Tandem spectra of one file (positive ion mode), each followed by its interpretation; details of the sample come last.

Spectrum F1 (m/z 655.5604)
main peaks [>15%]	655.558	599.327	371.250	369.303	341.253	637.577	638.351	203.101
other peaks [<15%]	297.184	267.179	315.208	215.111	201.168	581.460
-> Ion formula C43H75O4+; adduct and structure open. A better scan would help confirm this. Much of the strong signal is not assigned to this ion. RT = 29.1 min

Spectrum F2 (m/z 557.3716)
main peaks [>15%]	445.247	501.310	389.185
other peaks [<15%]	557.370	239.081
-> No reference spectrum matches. Tentative formulas, best first: C34H54O4P+ 0.42. Losses from the precursor: C4H8 to 501.310. RT = 29.1 min

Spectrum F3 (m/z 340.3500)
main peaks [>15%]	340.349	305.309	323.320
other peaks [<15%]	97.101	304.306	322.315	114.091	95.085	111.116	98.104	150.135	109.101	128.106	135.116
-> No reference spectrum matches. No confident formula. Fragments with one fitting formula: 135.116 C10H15+, 128.106 C7H14NO+, 114.091 C6H12NO+, 111.116 C8H15+, 109.101 C8H13+, 97.101 C7H13+, 95.085 C7H11+. RT = 29.2 min

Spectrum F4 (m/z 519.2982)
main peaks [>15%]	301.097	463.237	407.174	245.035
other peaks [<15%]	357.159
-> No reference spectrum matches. Tentative formulas, best first: C33H44O3P+ 0.30. Losses from the precursor: C4H8 to 463.237. RT = 29.2 min

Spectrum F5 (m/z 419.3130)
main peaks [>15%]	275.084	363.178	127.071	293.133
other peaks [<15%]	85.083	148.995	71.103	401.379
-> Best ion formula, uncertain: C26H43O4+. A better scan would help confirm this. Much of the strong signal is not assigned to this ion. RT = 29.3 min

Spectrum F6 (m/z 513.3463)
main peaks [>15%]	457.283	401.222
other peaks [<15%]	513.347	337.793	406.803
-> Best ion formula, uncertain: C32H50O3P+. (p = 0.72). RT = 29.3 min.
Chance of each structure for C32H49O3P [M+H]+: CC(C)COp1oc2c(C(C)(C)C)cc(C(C)(C)C)cc2c2cc(C(C)(C)C)cc(C(C)(C)C)c2o1 (12%); CCCCOp1oc2c(C(C)(C)C)cc(C(C)(C)C)cc2c2cc(C(C)(C)C)cc(C(C)(C)C)c2o1 (in silico) (8%); CC(C)COp1oc2c(CC(C)C)cc(CC(C)C)cc2c2cc(CC(C)C)cc(CC(C)C)c2o1 (4%); none of these (76%)
Annotated peaks: 401.222 C24H34O3P+; 457.283 C28H42O3P+ loss of C4H8; 513.347 precursor

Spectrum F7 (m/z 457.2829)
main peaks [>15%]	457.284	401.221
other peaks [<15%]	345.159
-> Ion C28H42O3P+, likely [M+H]+ of C28H41O3P; structure open. (p = 0.71). RT = 29.4 min.
Chance of each structure for C28H41O3P [M+H]+: CC(C)(C)c1cc(C(C)(C)C)c2op(O)oc3c(C(C)(C)C)cc(C(C)(C)C)cc3c2c1 (27%); none of these (73%)
Annotated peaks: 345.159 C20H26O3P+; 401.221 C24H34O3P+ loss of C4H8; 457.284 precursor

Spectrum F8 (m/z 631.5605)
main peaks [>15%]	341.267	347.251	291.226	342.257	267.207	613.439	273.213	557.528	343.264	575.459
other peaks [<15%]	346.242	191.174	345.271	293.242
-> Best ion formula, uncertain: C41H75O4+. RT = 29.4 min

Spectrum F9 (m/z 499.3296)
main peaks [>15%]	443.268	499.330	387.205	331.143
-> Best ion formula, uncertain: C31H48O3P+. (p = 0.59). RT = 29.4 min.
Annotated peaks: 331.143 C19H24O3P+; 387.205 C23H32O3P+; 443.268 C27H40O3P+ loss of C4H8; 499.330 precursor

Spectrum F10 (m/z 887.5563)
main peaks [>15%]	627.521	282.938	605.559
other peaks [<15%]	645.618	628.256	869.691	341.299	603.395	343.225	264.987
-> Ion C45H85NaO13P+, likely [M+Na]+ of C45H85O13P; structure open. A better scan would help confirm this. (p = 0.92). RT = 29.5 min

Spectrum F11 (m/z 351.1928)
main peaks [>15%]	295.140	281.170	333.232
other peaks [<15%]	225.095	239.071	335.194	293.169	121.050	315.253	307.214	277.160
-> Ion formula C23H27O3+; adduct and structure open. A better scan would help confirm this. Much of the strong signal is not assigned to this ion. RT = 29.7 min

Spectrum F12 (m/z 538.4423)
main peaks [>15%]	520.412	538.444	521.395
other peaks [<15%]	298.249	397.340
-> Best ion formula, uncertain: C32H60NO5+. A better scan would help confirm this. RT = 29.8 min

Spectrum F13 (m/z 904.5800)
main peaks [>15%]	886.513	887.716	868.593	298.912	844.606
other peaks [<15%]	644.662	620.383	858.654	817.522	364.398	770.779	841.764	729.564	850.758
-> Best ion formula, uncertain: C47H87NO13P+. A better scan would help confirm this. Much of the strong signal is not assigned to this ion. RT = 29.9 min

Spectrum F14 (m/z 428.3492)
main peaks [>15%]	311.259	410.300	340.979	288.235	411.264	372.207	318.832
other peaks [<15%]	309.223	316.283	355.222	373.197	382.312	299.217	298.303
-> Best ion formula, uncertain: C28H46NO2+. Much of the strong signal is not assigned to this ion. RT = 30.0 min

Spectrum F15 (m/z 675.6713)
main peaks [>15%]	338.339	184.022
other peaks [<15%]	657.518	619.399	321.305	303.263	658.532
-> Best ion formula, uncertain: C44H87N2O2+. (p = 0.73). RT = 30.0 min.
Annotated peaks: 338.339 C22H44NO+

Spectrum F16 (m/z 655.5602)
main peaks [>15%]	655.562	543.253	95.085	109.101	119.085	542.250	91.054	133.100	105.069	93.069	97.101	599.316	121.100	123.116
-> Ion formula C43H75O4+; adduct and structure open. (p = 0.97). RT = 30.1 min.
Annotated peaks: 91.054 C7H7+; 93.069 C7H9+; 95.085 C7H11+; 97.101 C7H13+; 105.069 C8H9+; 109.101 C8H13+; 119.085 C9H11+; 121.100 C9H13+; 123.116 C9H15+; 133.100 C10H13+; 655.562 precursor

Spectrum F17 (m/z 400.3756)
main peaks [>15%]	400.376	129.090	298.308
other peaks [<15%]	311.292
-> Best ion formula, uncertain: C24H50NO3+. (p = 0.74). RT = 30.1 min.
Annotated peaks: 129.090 C7H13O2+; 298.308 C19H40NO+; 311.292 C20H39O2+ loss of C4H11NO; 400.376 precursor

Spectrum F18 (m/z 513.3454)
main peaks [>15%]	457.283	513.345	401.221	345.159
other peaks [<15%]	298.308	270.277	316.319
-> Best ion formula, uncertain: C32H50O3P+. (p = 0.72). RT = 30.5 min.
Chance of each structure for C32H49O3P [M+H]+: CC(C)COp1oc2c(C(C)(C)C)cc(C(C)(C)C)cc2c2cc(C(C)(C)C)cc(C(C)(C)C)c2o1 (12%); CCCCOp1oc2c(C(C)(C)C)cc(C(C)(C)C)cc2c2cc(C(C)(C)C)cc(C(C)(C)C)c2o1 (in silico) (8%); CC(C)COp1oc2c(CC(C)C)cc(CC(C)C)cc2c2cc(CC(C)C)cc(CC(C)C)c2o1 (4%); none of these (76%)
Annotated peaks: 345.159 C20H26O3P+; 401.221 C24H34O3P+; 457.283 C28H42O3P+ loss of C4H8; 513.345 precursor

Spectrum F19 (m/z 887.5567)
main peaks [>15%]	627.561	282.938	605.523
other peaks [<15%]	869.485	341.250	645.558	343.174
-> Likely the lipid PI 38:4 (C47H83O13P, [M+H]+). A better scan would help confirm this. (p = 0.75). RT = 30.5 min

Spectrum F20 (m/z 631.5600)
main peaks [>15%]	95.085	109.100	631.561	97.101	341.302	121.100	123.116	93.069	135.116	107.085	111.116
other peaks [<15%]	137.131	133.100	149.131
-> Ion C41H75O4+, likely [M+H-H2O]+ of C41H76O5; structure open. Likely class: Glycerolipids. (p = 0.90). RT = 30.5 min.
Annotated peaks: 93.069 C7H9+; 95.085 C7H11+; 97.101 C7H13+; 107.085 C8H11+; 109.100 C8H13+; 111.116 C8H15+; 121.100 C9H13+; 123.116 C9H15+; 133.100 C10H13+; 135.116 C10H15+; 137.131 C10H17+; 149.131 C11H17+; 341.302 C21H41O3+; 631.561 precursor

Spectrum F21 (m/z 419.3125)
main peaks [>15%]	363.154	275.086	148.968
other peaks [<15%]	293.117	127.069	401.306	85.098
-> Ion formula C26H43O4+; adduct and structure open. A better scan would help confirm this. Much of the strong signal is not assigned to this ion. RT = 30.6 min

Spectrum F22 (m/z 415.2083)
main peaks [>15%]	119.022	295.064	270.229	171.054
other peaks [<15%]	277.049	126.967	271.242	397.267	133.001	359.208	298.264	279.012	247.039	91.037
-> Best ion formula, uncertain: C24H31O6+. A better scan would help confirm this. Much of the strong signal is not assigned to this ion. RT = 31.0 min

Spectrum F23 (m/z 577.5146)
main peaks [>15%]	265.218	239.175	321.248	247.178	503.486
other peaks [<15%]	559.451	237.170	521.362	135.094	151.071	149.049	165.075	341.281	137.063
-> Ion formula C37H69O4+; adduct and structure open. A better scan would help confirm this. RT = 31.0 min

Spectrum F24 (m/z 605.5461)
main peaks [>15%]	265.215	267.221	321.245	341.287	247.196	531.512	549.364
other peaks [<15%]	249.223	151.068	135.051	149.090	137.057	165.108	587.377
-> Best ion formula, uncertain: C39H73O4+. RT = 31.0 min

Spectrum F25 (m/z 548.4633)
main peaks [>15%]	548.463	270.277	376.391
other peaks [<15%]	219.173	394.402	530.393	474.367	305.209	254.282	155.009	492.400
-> Best ion formula, uncertain: C34H62NO4+. A better scan would help confirm this. (p = 0.77). RT = 31.0 min.
Annotated peaks: 219.173 C15H23O+; 270.277 C17H36NO+; 305.209 C19H29O3+; 376.391 C26H50N+; 394.402 C26H52NO+; 548.463 precursor

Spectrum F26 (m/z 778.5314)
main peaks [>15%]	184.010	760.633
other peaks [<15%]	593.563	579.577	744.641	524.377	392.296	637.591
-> Ion formula C44H77NO8P+; adduct and structure open. A better scan would help confirm this. RT = 31.2 min

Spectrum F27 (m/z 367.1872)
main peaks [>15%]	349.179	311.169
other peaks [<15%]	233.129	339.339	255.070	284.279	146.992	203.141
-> Ion formula C23H27O4+; adduct and structure open. A better scan would help confirm this. (p = 0.95). RT = 31.3 min.
Annotated peaks: 349.179 C23H25O3+ loss of H2O

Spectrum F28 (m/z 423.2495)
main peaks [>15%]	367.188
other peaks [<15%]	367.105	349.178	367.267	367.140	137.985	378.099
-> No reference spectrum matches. Tentative formulas, best first: C27H35O4+ 0.44. Losses from the precursor: C4H8 to 367.188. RT = 31.3 min

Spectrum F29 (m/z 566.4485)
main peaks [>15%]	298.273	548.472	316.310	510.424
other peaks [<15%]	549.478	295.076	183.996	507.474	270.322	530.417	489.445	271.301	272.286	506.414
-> Likely the lipid LPC O-22:0 (C30H64NO6P, [M+H]+). A better scan would help confirm this. (p = 0.74). RT = 31.3 min.
Annotated peaks: 298.273 C18H36NO2+; 510.424 C27H61NO5P+ loss of C3H4O

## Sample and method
Source: Homo sapiens
Acquired on: LTQ Orbitrap Velos
Preparation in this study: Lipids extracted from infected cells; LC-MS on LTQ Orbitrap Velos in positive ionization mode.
Treatment: icSARS-CoV infection
Strain: 2B4
Method: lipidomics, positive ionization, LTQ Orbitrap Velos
Time: 0 h post-infection
Dose: MOI 5
Material: cells
Study: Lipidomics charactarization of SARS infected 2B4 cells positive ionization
